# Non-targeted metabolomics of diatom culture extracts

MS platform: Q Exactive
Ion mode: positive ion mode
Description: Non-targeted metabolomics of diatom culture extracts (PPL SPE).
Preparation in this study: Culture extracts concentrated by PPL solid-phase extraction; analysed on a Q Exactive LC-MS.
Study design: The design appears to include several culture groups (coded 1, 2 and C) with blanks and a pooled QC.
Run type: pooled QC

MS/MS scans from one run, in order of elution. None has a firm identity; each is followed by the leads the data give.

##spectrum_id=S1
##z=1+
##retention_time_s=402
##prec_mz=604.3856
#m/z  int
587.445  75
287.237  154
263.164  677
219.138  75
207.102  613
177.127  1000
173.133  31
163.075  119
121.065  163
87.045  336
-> Likely Cc1cc(CCC(=O)OCCOCCOCCOC(=O)CCc2cc(C)c(O)c(C(C)(C)C)c2)cc(C(C)(C)C)c1O (C34H50O8, [M+NH4]+). (p = 0.83).
Candidates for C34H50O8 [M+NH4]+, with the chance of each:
Cc1cc(CCC(=O)OCCOCCOCCOC(=O)CCc2cc(C)c(O)c(C(C)(C)C)c2)cc(C(C)(C)C)c1O, p=0.83
other, p=0.17

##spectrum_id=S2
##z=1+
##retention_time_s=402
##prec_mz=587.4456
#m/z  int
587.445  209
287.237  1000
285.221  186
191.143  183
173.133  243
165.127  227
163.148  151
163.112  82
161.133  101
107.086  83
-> Ranked ion formulas (unconfirmed): C40H59O3+, score 0.75; C33H64O6P+, score 0.11. By mass alone: 173.133 C13H17+, 163.148 C12H19+, 161.133 C12H17+, 107.086 C8H11+.

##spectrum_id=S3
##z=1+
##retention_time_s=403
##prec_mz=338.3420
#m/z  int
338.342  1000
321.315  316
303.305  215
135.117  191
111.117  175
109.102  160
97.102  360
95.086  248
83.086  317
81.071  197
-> Ion C22H44NO+, likely [M+H]+ of C22H43NO; structure open. Likely class: Fatty Acyls. (p = 0.98)

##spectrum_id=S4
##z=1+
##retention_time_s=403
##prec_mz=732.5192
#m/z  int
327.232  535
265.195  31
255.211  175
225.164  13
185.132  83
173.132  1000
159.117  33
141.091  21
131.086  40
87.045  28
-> Tentatively CC(C)c1ccc2c(c1)CCC1C(C)(C(=O)OCCOCCOCCOC(=O)C3(C)CCCC4(C)c5ccc(C(C)C)cc5CCC34)CCCC21C (C46H66O6, [M+NH4]+). Likely class: Prenol lipids. (p = 0.65).
Candidates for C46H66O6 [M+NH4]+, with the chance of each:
CC(C)c1ccc2c(c1)CCC1C(C)(C(=O)OCCOCCOCCOC(=O)C3(C)CCCC4(C)c5ccc(C(C)C)cc5CCC34)CCCC21C, p=0.65
other, p=0.35

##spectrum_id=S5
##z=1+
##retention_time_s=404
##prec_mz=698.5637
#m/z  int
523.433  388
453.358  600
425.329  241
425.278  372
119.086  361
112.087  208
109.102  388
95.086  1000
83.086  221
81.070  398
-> By mass alone: 119.086 C9H11+, 112.087 C5H10N3+, 109.102 C8H13+, 95.086 C7H11+, 83.086 C6H11+, 81.070 C6H9+.

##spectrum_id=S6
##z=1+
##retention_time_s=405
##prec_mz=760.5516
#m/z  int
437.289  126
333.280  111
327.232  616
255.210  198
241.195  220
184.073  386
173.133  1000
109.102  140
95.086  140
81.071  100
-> Tentative composition C41H79NO9P+. This scan alone may not settle the call. (p = 0.77)

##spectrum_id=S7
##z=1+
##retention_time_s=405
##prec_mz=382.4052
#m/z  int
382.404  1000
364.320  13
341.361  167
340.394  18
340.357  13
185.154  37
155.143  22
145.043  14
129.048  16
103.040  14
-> By mass alone: 103.040 C4H7O3+.

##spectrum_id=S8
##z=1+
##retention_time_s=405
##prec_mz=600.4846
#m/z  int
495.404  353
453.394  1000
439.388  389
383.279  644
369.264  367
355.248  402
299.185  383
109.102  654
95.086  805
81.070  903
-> Tentative composition C34H66NO7+. (p = 0.77)

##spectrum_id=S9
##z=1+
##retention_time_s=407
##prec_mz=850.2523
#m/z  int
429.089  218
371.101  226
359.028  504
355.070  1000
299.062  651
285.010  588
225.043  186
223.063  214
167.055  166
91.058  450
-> Reads as siloxane background ion. (p = 0.95)

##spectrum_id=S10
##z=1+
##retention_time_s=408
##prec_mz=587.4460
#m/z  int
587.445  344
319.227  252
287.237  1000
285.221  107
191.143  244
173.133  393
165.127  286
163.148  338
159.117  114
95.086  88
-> Ranked ion formulas (unconfirmed): C40H59O3+, score 0.79; C33H64O6P+, score 0.09. By mass alone: 173.133 C13H17+, 163.148 C12H19+, 159.117 C12H15+, 95.086 C7H11+.

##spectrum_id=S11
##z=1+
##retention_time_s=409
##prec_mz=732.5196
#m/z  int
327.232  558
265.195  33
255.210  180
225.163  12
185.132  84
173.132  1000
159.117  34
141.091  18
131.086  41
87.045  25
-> Tentatively CC(C)c1ccc2c(c1)CCC1C(C)(C(=O)OCCOCCOCCOC(=O)C3(C)CCCC4(C)c5ccc(C(C)C)cc5CCC34)CCCC21C (C46H66O6, [M+NH4]+). Likely class: Prenol lipids. (p = 0.65).
Candidates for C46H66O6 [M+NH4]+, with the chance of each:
CC(C)c1ccc2c(c1)CCC1C(C)(C(=O)OCCOCCOCCOC(=O)C3(C)CCCC4(C)c5ccc(C(C)C)cc5CCC34)CCCC21C, p=0.65
other, p=0.35

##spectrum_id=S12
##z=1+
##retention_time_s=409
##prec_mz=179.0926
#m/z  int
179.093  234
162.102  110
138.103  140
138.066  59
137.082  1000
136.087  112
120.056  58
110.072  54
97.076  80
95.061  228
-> Ion C8H11N4O+, likely [M+H]+ of C8H10N4O; structure open. (p = 0.82)

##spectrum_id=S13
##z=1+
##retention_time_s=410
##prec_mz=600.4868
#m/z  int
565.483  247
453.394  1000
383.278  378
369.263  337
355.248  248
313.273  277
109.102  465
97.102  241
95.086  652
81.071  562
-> Tentative composition C34H66NO7+.

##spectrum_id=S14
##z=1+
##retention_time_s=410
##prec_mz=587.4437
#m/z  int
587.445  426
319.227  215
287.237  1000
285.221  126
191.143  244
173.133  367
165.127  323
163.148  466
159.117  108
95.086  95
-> Ranked ion formulas (unconfirmed): C33H64O6P+, score 0.62; C35H59N2O5+, score 0.15; C40H59O3+, score 0.08. The first would be C33H63O6P as [M+H]+. By mass alone: 173.133 C13H17+, 163.148 C12H19+, 159.117 C12H15+, 95.086 C7H11+.

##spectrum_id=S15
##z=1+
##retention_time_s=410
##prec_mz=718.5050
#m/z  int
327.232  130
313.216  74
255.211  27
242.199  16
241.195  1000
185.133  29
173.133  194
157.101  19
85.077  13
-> Ranked ion formulas (unconfirmed): C45H68NO6+, score 0.51. By mass alone: 173.133 C13H17+.

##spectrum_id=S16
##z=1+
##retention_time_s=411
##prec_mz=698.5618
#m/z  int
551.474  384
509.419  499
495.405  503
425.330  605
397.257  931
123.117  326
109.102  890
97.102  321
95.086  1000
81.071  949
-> By mass alone: 123.117 C9H15+, 109.102 C8H13+, 97.102 C7H13+, 95.086 C7H11+, 81.071 C6H9+.

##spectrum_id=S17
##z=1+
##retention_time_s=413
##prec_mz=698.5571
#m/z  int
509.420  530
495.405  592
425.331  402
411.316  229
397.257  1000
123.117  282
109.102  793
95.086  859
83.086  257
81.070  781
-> By mass alone: 123.117 C9H15+, 109.102 C8H13+, 95.086 C7H11+, 83.086 C6H11+, 81.070 C6H9+.

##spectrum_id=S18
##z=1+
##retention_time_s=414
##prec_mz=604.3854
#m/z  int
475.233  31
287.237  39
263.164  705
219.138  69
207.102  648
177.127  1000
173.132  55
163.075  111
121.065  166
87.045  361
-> Likely Cc1cc(CCC(=O)OCCOCCOCCOC(=O)CCc2cc(C)c(O)c(C(C)(C)C)c2)cc(C(C)(C)C)c1O (C34H50O8, [M+NH4]+). Likely class: Benzene and substituted derivatives. (p = 0.84).
Candidates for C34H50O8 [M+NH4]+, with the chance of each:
Cc1cc(CCC(=O)OCCOCCOCCOC(=O)CCc2cc(C)c(O)c(C(C)(C)C)c2)cc(C(C)(C)C)c1O, p=0.84
other, p=0.16

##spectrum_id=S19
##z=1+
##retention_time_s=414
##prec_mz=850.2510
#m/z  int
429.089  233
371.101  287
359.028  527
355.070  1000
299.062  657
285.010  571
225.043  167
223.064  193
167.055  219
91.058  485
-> Reads as siloxane background ion. (p = 0.95)

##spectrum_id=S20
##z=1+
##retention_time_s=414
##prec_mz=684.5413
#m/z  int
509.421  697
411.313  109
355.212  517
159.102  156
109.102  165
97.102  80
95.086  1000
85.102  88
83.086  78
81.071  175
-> Tentative composition C39H74NO8+.

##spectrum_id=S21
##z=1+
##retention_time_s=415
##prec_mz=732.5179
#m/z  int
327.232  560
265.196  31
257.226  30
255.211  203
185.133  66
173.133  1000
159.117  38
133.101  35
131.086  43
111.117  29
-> Tentatively CC(C)c1ccc2c(c1)CCC1C(C)(C(=O)OCCOCCOCCOC(=O)C3(C)CCCC4(C)c5ccc(C(C)C)cc5CCC34)CCCC21C (C46H66O6, [M+NH4]+). Likely class: Prenol lipids. (p = 0.65).
Candidates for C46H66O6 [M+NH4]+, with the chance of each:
CC(C)c1ccc2c(c1)CCC1C(C)(C(=O)OCCOCCOCCOC(=O)C3(C)CCCC4(C)c5ccc(C(C)C)cc5CCC34)CCCC21C, p=0.65
other, p=0.35

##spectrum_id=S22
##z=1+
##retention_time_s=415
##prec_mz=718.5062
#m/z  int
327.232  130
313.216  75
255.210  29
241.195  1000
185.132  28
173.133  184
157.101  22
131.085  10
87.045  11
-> Ranked ion formulas (unconfirmed): C45H68NO6+, score 0.12. By mass alone: 173.133 C13H17+.

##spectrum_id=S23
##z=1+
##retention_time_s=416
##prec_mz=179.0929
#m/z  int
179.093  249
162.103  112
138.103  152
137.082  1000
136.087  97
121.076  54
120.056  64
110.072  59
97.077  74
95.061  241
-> Ion C8H11N4O+, likely [M+H]+ of C8H10N4O; structure open. (p = 0.81)

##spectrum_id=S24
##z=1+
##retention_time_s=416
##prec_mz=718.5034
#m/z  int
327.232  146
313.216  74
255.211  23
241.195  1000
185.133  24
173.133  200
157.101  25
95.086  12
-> Ranked ion formulas (unconfirmed): C38H73NO9P+, score 0.54; C45H68NO6+, score 0.29. The first would be C38H72NO9P as [M+H]+. By mass alone: 173.133 C13H17+.

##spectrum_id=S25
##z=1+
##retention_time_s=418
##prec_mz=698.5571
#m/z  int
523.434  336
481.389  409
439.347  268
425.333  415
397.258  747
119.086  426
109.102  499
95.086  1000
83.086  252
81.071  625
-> By mass alone: 119.086 C9H11+, 109.102 C8H13+, 95.086 C7H11+, 83.086 C6H11+, 81.071 C6H9+.

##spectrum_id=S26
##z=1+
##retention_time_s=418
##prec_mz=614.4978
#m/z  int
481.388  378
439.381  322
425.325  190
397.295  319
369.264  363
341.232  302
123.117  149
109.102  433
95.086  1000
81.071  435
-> Tentative composition C35H68NO7+.

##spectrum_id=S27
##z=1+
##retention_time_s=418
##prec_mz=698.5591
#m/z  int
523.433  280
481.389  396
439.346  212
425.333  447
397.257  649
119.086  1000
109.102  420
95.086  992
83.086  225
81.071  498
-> By mass alone: 119.086 C9H11+, 109.102 C8H13+, 95.086 C7H11+, 83.086 C6H11+, 81.071 C6H9+.

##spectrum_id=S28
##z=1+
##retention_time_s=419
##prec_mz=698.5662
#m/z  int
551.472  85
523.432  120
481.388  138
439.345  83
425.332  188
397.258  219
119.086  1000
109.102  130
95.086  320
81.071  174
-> By mass alone: 119.086 C9H11+, 109.102 C8H13+, 95.086 C7H11+, 81.071 C6H9+.

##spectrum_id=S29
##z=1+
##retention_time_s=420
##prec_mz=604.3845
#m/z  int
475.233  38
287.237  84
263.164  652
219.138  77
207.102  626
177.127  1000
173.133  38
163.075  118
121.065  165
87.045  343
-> Likely Cc1cc(CCC(=O)OCCOCCOCCOC(=O)CCc2cc(C)c(O)c(C(C)(C)C)c2)cc(C(C)(C)C)c1O (C34H50O8, [M+NH4]+). Likely class: Benzene and substituted derivatives. (p = 0.84).
Candidates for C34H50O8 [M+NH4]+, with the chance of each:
Cc1cc(CCC(=O)OCCOCCOCCOC(=O)CCc2cc(C)c(O)c(C(C)(C)C)c2)cc(C(C)(C)C)c1O, p=0.84
other, p=0.16

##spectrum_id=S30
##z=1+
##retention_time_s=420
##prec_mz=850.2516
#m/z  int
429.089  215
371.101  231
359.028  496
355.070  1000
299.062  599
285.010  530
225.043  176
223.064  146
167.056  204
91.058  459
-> Reads as siloxane background ion. (p = 0.95)

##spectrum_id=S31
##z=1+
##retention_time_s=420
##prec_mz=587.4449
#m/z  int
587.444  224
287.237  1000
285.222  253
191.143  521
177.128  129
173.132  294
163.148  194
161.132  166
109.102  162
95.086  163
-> Ranked ion formulas (unconfirmed): C40H59O3+, score 0.63; C33H64O6P+, score 0.24. By mass alone: 173.132 C13H17+, 163.148 C12H19+, 161.132 C12H17+, 109.102 C8H13+, 95.086 C7H11+.

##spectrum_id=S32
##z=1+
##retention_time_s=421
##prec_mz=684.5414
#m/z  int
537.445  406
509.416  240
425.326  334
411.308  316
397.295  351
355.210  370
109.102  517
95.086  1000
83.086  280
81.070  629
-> Tentative composition C39H74NO8+.

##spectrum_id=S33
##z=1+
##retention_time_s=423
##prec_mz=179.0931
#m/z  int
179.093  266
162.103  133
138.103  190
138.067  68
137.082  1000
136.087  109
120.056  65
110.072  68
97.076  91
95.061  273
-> Ion C8H11N4O+, likely [M+H]+ of C8H10N4O; structure open. (p = 0.81)

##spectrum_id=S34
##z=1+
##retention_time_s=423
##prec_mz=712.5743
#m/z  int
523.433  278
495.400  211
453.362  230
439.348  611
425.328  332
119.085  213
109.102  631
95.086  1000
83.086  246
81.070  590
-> Tentative composition C41H78NO8+.
